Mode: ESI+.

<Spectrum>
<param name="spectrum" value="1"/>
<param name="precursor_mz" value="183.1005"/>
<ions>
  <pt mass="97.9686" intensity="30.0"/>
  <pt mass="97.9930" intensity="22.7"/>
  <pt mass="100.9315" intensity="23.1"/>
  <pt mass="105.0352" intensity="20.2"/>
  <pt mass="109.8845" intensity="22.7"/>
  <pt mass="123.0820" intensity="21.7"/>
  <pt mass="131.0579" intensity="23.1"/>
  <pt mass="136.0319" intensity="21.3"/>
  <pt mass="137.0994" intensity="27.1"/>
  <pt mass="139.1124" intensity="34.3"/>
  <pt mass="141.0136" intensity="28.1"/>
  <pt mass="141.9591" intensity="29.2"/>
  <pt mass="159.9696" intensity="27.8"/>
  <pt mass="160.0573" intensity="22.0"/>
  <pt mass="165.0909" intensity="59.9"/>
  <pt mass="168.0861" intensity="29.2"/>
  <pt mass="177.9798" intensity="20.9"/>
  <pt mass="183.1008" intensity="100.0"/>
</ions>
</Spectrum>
Best ion formula, uncertain: C10H15O3+. This scan alone may not settle the call. Some main peaks are unassigned, so the spectrum may be mixed. Retention time: 152 s.

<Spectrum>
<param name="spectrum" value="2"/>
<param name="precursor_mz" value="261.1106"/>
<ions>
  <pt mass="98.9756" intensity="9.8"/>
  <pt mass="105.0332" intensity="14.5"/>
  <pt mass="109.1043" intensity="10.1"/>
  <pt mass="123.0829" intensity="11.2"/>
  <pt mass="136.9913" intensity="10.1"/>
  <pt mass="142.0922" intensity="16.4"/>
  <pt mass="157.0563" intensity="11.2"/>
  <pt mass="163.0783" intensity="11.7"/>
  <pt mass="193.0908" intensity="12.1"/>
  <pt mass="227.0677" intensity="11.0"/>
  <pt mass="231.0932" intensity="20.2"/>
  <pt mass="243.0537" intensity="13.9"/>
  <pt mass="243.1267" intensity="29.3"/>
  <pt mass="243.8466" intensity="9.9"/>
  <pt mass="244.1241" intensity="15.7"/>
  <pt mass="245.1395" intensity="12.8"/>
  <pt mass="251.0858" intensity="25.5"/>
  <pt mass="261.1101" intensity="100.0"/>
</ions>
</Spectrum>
Best ion formula, uncertain: C13H18NaO4+. Another ion of the same compound would help confirm this. Some main peaks are unassigned, so the spectrum may be mixed. Retention time: 153 s.

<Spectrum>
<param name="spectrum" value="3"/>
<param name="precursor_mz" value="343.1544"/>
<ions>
  <pt mass="77.0391" intensity="6.5" assignment="C6H5+"/>
  <pt mass="105.0330" intensity="41.3" assignment="C7H5O+"/>
  <pt mass="106.0366" intensity="6.9"/>
  <pt mass="159.0240" intensity="6.0"/>
  <pt mass="161.0783" intensity="5.7"/>
  <pt mass="163.0750" intensity="100.0" assignment="C10H11O2+"/>
  <pt mass="164.0762" intensity="11.3"/>
  <pt mass="165.0836" intensity="8.0"/>
  <pt mass="181.0489" intensity="17.2" assignment="C9H9O4+"/>
  <pt mass="188.1062" intensity="6.0"/>
  <pt mass="199.1100" intensity="6.1"/>
  <pt mass="203.1108" intensity="5.9"/>
  <pt mass="211.0614" intensity="5.9" assignment="C10H11O5+"/>
  <pt mass="263.0489" intensity="6.9"/>
  <pt mass="289.1440" intensity="6.5" assignment="C17H21O4+ (loss of C3H2O)"/>
  <pt mass="299.0725" intensity="9.7"/>
  <pt mass="302.0851" intensity="5.8"/>
  <pt mass="341.2922" intensity="6.0"/>
</ions>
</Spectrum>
Tentatively Di(propylene glycol) dibenzoate, CC(COCC(C)OC(=O)c1ccccc1)OC(=O)c1ccccc1 (C20H22O5, [M+H]+). Likely class: Benzene and substituted derivatives. (p = 0.54). Retention time: 155 s.
Ranked candidates for C20H22O5 [M+H]+: Di(propylene glycol) dibenzoate, CC(COCC(C)OC(=O)c1ccccc1)OC(=O)c1ccccc1 0.54 | 2-(2-benzoyloxypropoxy)propyl benzoate, CC(COC(=O)c1ccccc1)OCC(C)OC(=O)c1ccccc1 0.09 | 3-(3-benzoyloxypropoxy)propyl benzoate, O=C(OCCCOCCCOC(=O)c1ccccc1)c1ccccc1 0.08 | not listed 0.29

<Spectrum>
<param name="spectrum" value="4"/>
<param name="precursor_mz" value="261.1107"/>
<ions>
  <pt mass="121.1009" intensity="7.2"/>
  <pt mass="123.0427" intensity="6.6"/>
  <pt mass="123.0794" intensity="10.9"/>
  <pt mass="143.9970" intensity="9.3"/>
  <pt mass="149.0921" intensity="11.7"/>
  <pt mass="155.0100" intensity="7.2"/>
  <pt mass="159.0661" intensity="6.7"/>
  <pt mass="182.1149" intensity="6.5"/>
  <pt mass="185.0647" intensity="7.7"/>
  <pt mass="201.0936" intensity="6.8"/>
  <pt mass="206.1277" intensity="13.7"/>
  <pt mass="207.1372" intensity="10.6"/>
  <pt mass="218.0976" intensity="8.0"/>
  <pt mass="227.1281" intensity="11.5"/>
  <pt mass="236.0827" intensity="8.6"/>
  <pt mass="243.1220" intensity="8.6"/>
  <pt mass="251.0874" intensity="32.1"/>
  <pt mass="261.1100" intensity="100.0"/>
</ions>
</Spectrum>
Best ion formula, uncertain: C13H18NaO4+. Another ion of the same compound would help confirm this. Retention time: 156 s.

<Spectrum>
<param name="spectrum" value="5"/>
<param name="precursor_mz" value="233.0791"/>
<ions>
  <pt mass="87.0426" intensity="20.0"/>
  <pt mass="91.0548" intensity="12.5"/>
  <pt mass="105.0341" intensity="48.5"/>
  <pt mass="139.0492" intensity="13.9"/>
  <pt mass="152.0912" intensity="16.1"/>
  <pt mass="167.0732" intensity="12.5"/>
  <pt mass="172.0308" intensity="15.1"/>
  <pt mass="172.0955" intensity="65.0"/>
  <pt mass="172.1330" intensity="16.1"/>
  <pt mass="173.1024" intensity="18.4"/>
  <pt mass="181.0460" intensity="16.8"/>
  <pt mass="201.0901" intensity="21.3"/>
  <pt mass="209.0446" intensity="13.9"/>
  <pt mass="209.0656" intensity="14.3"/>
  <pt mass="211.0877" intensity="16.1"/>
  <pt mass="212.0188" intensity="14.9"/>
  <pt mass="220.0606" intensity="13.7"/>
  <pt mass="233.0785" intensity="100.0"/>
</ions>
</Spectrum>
Best ion formula, uncertain: C11H14NaO4+. Another ion of the same compound would help confirm this. Some main peaks are unassigned, so the spectrum may be mixed. Retention time: 158 s.

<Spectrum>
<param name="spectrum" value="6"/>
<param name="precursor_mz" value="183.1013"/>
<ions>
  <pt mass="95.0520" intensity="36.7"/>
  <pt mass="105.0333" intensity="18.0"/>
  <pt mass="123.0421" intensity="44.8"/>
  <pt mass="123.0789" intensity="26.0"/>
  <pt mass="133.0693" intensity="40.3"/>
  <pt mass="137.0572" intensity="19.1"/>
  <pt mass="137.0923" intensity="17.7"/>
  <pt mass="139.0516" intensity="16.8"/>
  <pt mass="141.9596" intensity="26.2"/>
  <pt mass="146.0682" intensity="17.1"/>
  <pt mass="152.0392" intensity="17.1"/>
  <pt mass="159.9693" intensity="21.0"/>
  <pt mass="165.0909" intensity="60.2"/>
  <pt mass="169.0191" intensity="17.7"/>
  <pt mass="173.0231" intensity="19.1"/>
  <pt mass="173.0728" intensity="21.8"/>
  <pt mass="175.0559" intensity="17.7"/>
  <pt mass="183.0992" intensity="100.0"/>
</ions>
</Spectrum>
Losses from the precursor: H2O to 165.0909, C2H4O2 to 123.0789. Retention time: 159 s.

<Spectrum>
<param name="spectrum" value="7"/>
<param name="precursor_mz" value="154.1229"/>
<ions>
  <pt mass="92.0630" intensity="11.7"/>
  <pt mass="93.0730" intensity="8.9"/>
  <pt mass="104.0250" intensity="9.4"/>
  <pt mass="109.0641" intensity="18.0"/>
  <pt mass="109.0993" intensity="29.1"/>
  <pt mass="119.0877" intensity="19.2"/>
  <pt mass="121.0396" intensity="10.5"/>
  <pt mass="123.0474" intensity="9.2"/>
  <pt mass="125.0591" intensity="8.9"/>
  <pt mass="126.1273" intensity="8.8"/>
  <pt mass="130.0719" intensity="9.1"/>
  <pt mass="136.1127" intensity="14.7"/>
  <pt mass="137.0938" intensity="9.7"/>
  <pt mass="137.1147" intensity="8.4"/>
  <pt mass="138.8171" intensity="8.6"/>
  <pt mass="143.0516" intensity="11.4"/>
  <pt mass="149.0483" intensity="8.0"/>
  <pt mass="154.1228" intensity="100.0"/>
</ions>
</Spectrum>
Composition C9H16NO+; not identified further. Possibly formed in the source. Retention time: 162 s.

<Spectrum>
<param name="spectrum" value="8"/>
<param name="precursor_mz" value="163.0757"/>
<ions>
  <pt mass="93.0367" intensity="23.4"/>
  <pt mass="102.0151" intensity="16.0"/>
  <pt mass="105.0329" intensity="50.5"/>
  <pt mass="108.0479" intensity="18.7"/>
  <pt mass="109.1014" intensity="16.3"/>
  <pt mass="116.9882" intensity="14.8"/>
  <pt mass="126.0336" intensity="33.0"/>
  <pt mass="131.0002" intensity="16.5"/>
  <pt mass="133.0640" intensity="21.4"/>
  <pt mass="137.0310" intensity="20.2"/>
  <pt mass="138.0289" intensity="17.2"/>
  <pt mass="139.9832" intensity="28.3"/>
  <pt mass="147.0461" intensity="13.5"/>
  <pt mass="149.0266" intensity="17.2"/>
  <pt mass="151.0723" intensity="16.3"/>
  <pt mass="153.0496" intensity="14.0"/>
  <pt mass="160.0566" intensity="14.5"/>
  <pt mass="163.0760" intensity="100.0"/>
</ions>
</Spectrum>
Best ion formula, uncertain: C10H11O2+. Some main peaks are unassigned, so the spectrum may be mixed. Retention time: 163 s.

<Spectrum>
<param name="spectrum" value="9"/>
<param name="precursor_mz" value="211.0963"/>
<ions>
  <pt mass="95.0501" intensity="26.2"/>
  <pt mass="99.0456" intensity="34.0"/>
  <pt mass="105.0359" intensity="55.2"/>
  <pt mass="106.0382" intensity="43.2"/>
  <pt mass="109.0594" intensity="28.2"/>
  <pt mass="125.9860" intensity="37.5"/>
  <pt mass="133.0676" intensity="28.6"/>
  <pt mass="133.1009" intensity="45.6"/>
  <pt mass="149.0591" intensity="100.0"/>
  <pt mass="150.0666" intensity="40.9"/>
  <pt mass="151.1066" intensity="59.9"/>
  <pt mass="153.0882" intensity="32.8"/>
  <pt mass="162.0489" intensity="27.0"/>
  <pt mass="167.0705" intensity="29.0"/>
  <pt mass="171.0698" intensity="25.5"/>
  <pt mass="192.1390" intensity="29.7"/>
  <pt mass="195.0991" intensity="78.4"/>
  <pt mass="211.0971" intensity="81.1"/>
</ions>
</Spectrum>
Best ion formula, uncertain: C11H15O4+. Some main peaks are unassigned, so the spectrum may be mixed. Retention time: 164 s.

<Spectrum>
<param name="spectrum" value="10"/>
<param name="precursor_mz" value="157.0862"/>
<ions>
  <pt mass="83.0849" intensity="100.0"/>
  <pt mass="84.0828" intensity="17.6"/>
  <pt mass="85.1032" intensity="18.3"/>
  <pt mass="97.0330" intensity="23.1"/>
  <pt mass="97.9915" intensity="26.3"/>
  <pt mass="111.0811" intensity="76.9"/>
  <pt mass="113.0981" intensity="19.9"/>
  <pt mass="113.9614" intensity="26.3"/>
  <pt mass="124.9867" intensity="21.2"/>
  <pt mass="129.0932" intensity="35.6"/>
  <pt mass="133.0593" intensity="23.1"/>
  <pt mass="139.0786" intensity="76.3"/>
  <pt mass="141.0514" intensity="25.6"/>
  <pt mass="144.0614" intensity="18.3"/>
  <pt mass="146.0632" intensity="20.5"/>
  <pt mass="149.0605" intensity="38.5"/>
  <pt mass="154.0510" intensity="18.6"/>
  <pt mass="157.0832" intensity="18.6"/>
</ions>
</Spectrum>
Composition C8H13O3+; not identified further. Some main peaks are unassigned, so the spectrum may be mixed. Retention time: 168 s.

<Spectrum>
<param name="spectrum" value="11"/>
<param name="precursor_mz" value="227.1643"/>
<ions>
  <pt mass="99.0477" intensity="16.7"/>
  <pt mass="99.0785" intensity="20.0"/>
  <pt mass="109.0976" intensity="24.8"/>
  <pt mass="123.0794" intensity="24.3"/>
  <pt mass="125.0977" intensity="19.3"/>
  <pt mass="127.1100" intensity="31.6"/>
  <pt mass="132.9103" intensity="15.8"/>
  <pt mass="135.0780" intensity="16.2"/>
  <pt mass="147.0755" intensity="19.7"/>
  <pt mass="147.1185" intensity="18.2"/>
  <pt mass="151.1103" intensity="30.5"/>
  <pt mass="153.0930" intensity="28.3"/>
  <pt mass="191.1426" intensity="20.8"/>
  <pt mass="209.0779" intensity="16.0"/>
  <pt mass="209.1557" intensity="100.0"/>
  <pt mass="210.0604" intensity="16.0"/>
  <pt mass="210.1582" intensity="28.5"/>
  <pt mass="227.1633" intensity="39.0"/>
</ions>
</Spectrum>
Composition C13H23O3+; not identified further. Some main peaks are unassigned, so the spectrum may be mixed. Retention time: 169 s.

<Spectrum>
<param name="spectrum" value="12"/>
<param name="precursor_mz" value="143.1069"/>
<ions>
  <pt mass="77.9580" intensity="6.4"/>
  <pt mass="81.0716" intensity="9.2"/>
  <pt mass="83.0863" intensity="15.6" assignment="C6H11+ (loss of C2H4O2)"/>
  <pt mass="97.1003" intensity="60.1" assignment="C7H13+ (loss of CH2O2)"/>
  <pt mass="98.1073" intensity="7.0"/>
  <pt mass="101.0214" intensity="5.3"/>
  <pt mass="101.0973" intensity="14.5" assignment="C6H13O+ (loss of C2H2O)"/>
  <pt mass="104.0066" intensity="6.6"/>
  <pt mass="107.0841" intensity="16.2" assignment="C8H11+ (loss of 2 H2O)"/>
  <pt mass="108.0854" intensity="11.7"/>
  <pt mass="109.0378" intensity="8.0"/>
  <pt mass="113.9628" intensity="7.3"/>
  <pt mass="115.1075" intensity="10.4"/>
  <pt mass="121.9644" intensity="7.8"/>
  <pt mass="125.0960" intensity="100.0" assignment="C8H13O+ (loss of H2O)"/>
  <pt mass="126.0982" intensity="25.8"/>
  <pt mass="141.0490" intensity="9.4"/>
  <pt mass="143.1076" intensity="84.2" assignment="precursor"/>
</ions>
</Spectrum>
Composition C8H15O2+; not identified further. This scan alone may not settle the call. (p = 0.97). Retention time: 170 s.
Ranked candidates for C8H14O2 [M+H]+: 6,7-dimethyloxepan-2-one, CC1CCCC(=O)OC1C 0.11 | CCCC1CCCC(=O)O1 0.10 | 4,6-dimethyloxepan-2-one, CC1COC(=O)CC(C)C1 0.09 | gamma-Octanolactone, CCCCC1CCC(=O)O1 0.05 | not listed 0.65

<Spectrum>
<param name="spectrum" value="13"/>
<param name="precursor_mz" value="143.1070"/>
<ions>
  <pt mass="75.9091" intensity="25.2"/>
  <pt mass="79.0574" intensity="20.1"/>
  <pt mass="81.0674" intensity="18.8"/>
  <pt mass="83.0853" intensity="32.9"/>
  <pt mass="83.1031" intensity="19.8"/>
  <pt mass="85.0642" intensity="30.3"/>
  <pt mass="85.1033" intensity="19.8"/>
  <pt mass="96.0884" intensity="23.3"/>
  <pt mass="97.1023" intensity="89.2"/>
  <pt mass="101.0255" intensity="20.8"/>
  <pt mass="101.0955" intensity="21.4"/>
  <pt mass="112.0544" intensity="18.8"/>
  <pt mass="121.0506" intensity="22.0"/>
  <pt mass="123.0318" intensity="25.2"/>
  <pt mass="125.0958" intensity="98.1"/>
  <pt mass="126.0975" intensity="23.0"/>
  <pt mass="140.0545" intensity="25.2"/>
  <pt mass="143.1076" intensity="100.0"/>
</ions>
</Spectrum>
Composition C8H15O2+; not identified further. Retention time: 171 s.

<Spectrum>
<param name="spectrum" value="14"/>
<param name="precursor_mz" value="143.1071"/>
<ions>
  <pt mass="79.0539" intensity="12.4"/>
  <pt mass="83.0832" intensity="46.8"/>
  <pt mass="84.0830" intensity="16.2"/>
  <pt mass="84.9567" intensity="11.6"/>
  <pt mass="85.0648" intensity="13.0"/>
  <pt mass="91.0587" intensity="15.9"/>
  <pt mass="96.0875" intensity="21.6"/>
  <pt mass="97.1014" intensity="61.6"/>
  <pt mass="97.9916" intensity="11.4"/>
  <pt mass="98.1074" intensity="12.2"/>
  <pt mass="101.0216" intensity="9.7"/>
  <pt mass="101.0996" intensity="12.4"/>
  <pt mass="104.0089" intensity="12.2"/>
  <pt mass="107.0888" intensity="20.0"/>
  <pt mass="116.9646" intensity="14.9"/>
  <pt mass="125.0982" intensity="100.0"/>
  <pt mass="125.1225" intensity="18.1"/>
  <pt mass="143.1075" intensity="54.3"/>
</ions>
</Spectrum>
Composition C8H15O2+; not identified further. Retention time: 173 s.

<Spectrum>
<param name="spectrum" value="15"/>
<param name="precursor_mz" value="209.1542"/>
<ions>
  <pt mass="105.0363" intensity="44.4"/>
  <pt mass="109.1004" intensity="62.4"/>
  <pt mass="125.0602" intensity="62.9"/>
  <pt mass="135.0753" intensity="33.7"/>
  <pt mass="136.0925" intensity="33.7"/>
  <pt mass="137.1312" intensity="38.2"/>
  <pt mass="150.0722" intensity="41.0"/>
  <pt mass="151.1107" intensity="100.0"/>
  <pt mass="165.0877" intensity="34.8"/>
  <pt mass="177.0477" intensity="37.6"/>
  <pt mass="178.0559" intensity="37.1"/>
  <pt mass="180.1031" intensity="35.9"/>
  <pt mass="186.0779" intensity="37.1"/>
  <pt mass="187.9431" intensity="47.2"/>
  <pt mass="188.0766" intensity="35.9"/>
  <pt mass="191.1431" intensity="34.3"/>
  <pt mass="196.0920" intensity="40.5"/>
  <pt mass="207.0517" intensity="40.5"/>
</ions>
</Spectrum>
Composition C13H21O2+; not identified further. Some main peaks are unassigned, so the spectrum may be mixed. Retention time: 173 s.

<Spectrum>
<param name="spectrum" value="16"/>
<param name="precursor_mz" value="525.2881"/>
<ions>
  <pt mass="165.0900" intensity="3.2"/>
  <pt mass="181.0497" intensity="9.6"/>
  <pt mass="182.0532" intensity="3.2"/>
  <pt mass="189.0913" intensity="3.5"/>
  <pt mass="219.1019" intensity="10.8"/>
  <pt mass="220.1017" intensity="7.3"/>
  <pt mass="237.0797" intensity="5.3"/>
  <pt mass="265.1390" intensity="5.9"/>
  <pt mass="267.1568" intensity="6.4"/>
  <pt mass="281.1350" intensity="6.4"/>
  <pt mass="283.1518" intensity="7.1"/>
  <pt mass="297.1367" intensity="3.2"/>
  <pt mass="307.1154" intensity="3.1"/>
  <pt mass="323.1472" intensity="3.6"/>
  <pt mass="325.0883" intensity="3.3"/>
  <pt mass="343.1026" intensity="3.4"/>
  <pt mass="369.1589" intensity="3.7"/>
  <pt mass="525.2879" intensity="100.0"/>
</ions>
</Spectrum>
Composition C22H46NaO12+; not identified further. Another ion of the same compound would help confirm this. Retention time: 174 s.

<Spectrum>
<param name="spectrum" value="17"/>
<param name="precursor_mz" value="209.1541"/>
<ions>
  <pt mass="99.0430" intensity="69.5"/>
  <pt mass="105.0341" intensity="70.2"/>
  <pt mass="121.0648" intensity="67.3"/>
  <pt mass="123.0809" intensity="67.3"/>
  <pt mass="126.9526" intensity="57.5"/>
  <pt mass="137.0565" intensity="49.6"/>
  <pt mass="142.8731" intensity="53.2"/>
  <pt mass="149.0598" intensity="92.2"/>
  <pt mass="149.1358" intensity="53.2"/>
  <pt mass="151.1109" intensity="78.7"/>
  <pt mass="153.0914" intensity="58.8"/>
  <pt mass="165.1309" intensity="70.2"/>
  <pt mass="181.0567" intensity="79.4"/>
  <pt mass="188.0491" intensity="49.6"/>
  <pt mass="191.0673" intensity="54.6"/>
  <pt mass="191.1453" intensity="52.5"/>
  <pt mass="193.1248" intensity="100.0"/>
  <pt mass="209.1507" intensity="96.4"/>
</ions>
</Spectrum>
Best ion formula, uncertain: C13H21O2+. Some main peaks are unassigned, so the spectrum may be mixed. Retention time: 175 s.

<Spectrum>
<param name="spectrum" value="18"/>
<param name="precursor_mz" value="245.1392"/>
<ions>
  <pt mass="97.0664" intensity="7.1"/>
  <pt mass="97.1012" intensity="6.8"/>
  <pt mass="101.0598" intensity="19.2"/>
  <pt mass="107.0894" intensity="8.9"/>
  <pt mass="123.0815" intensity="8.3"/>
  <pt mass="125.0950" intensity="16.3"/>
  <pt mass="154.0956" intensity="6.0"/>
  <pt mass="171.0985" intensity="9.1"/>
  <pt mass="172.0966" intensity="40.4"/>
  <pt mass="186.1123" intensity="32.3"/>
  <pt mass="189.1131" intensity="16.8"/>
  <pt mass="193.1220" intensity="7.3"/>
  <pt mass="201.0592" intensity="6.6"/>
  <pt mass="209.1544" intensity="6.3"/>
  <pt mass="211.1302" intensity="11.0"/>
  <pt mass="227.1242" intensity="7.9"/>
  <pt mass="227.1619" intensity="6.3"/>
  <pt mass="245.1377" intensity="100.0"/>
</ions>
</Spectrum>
Best ion formula, uncertain: C12H21O5+. This scan alone may not settle the call. Retention time: 180 s.

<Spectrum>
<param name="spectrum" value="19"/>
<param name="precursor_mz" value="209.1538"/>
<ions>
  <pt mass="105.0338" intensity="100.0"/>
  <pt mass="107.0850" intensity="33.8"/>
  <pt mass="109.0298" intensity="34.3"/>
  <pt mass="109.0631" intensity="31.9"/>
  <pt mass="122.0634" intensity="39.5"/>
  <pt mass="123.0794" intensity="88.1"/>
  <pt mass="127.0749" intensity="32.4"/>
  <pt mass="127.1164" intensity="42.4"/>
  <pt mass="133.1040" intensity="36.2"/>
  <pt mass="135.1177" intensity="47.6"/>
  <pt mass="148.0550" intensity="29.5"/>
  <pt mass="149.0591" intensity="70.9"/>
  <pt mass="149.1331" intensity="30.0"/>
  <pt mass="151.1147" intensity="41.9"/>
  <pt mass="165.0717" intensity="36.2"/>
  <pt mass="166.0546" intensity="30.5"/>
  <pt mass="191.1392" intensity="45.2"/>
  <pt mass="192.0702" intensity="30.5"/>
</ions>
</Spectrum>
Losses from the precursor: C2H4O2 to 149.1331. Small ions: 149.1331 C11H17+, 135.1177 C10H15+. Retention time: 180 s.

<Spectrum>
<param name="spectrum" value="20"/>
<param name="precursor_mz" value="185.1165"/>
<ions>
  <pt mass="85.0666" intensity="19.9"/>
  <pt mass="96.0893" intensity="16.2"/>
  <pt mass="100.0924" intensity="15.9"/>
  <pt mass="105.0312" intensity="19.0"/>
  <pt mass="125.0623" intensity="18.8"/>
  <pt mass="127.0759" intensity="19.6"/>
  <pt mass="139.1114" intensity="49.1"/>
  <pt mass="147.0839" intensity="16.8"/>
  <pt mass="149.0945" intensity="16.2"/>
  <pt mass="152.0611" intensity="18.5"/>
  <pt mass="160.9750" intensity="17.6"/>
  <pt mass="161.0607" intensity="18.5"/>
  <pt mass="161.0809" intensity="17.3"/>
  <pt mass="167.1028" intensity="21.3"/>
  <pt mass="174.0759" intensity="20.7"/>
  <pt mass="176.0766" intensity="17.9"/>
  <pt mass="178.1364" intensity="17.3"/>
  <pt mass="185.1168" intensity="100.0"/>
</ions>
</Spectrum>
Best ion formula, uncertain: C10H17O3+. Some main peaks are unassigned, so the spectrum may be mixed. Retention time: 181 s.

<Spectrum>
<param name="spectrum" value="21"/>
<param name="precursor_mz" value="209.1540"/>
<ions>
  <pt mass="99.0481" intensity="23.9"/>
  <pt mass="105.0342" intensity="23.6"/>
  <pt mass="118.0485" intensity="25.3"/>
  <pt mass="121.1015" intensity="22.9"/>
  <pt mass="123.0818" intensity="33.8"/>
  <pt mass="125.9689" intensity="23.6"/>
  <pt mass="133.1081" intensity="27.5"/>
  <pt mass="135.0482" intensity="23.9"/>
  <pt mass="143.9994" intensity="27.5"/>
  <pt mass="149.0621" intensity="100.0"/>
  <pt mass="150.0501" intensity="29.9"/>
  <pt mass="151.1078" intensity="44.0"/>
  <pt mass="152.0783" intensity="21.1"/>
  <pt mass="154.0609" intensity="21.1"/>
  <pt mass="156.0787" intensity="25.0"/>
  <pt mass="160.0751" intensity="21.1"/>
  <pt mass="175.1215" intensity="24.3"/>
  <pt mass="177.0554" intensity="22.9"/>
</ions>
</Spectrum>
Small ions: 123.0818 C8H11O+, 121.1015 C9H13+. Retention time: 182 s.

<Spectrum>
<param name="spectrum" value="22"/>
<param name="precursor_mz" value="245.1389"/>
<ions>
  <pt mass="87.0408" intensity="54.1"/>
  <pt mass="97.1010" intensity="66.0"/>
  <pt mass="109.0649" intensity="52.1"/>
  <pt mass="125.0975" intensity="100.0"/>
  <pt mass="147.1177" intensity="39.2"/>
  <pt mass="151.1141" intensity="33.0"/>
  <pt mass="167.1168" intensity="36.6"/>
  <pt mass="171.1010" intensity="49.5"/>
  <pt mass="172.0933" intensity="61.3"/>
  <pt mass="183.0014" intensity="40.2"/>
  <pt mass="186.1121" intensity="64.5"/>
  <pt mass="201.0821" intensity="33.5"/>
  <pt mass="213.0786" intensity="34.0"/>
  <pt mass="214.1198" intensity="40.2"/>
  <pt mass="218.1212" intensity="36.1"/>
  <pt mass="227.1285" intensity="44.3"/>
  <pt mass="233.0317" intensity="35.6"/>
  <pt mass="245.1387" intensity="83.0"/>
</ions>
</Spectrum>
Composition C12H21O5+; not identified further. This scan alone may not settle the call. Some main peaks are unassigned, so the spectrum may be mixed. Retention time: 182 s.

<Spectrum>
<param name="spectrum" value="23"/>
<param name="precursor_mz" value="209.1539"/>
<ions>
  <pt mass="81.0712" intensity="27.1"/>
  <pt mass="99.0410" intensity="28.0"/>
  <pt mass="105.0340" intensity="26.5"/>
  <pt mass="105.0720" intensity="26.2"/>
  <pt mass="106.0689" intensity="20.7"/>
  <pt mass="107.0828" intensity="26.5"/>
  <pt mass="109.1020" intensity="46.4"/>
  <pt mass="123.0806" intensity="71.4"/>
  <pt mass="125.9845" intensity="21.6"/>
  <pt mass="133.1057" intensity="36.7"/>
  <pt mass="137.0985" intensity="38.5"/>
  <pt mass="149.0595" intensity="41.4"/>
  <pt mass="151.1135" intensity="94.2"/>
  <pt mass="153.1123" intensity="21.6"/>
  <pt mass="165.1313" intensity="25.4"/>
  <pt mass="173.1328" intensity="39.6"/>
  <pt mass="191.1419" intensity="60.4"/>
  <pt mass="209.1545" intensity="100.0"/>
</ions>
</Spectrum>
Composition C13H21O2+; not identified further. Some main peaks are unassigned, so the spectrum may be mixed. Retention time: 184 s.

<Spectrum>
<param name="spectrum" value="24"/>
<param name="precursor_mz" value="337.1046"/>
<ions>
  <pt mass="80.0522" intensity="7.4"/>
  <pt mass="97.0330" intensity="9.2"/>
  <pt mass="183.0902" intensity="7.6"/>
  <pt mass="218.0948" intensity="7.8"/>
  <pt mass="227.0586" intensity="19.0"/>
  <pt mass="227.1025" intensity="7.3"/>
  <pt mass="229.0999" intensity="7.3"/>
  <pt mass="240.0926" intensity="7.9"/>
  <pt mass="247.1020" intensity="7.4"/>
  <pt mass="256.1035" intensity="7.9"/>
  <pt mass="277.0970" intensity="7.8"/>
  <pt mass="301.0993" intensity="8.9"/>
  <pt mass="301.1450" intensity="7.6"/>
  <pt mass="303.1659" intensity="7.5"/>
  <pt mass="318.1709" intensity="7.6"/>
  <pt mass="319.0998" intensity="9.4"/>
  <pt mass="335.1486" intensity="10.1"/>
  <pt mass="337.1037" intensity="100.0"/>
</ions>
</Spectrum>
Best ion formula, uncertain: C18H18NaO5+. Another ion of the same compound would help confirm this. Retention time: 185 s.

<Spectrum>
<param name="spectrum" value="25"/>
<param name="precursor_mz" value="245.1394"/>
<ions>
  <pt mass="97.1019" intensity="7.2" assignment="C7H13+"/>
  <pt mass="101.0603" intensity="1.8" assignment="C5H9O2+"/>
  <pt mass="107.0857" intensity="2.4" assignment="C8H11+"/>
  <pt mass="125.0968" intensity="13.5" assignment="C8H13O+"/>
  <pt mass="135.0816" intensity="1.5" assignment="C9H11O+"/>
  <pt mass="143.1072" intensity="1.5" assignment="C8H15O2+"/>
  <pt mass="153.0908" intensity="1.7" assignment="C9H13O2+ (loss of C3H8O3)"/>
  <pt mass="171.1016" intensity="14.9" assignment="C9H15O3+ (loss of C3H6O2)"/>
  <pt mass="172.1008" intensity="2.4"/>
  <pt mass="186.1130" intensity="1.5"/>
  <pt mass="189.1142" intensity="8.4"/>
  <pt mass="190.1131" intensity="2.3"/>
  <pt mass="191.1070" intensity="1.5" assignment="C12H15O2+ (loss of 3 H2O)"/>
  <pt mass="214.0938" intensity="2.0"/>
  <pt mass="223.0912" intensity="1.6"/>
  <pt mass="227.1282" intensity="19.3" assignment="C12H19O4+ (loss of H2O)"/>
  <pt mass="228.1328" intensity="2.2"/>
  <pt mass="245.1402" intensity="100.0" assignment="precursor"/>
</ions>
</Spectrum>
Composition C12H21O5+; not identified further. (p = 0.96). Retention time: 185 s.

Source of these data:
Species: Homo sapiens
Instrument: maXis (Bruker Daltonics maXis series)
Preparation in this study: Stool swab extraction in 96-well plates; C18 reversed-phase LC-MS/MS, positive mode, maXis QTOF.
Material: human stool
Project: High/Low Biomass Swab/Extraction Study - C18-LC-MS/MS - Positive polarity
Keywords: HighBiomass, LowBiomass
